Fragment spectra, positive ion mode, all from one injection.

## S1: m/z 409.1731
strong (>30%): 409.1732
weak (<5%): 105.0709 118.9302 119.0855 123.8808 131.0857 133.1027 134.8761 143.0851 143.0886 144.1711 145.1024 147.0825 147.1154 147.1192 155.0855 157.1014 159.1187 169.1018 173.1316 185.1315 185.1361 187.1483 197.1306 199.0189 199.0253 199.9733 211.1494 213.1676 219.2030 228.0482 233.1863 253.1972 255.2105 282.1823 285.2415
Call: Small ions: 169.1018 C13H13+, 157.1014 C12H13+, 155.0855 C12H11+, 143.0851 C11H11+, 131.0857 C10H11+, 119.0855 C9H11+. The spectrum may be mixed. Retention 12.0 min. Energy setting: 15.

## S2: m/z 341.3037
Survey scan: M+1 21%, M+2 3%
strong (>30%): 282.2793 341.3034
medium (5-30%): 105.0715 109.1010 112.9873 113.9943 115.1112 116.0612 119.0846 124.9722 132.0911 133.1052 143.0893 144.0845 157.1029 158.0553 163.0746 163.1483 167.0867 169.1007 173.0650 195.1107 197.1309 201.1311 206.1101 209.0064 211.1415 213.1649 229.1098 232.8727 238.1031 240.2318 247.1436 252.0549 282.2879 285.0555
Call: Small ions: 109.1010 C8H13+. Retention 12.0 min. Energy setting: 15.

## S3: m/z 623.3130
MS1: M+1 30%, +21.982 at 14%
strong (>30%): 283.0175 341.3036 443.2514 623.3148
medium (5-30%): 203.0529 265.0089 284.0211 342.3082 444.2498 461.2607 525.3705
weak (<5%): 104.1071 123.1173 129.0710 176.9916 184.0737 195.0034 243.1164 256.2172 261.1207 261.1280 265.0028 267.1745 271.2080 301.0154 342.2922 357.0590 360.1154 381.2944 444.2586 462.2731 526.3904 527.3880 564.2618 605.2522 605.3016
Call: The ion is C27H53NaO12P+. This scan alone may not settle the call. Retention 12.0 min. Energy setting: 15.

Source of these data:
Instrument: Waters SYNAPT G2-S
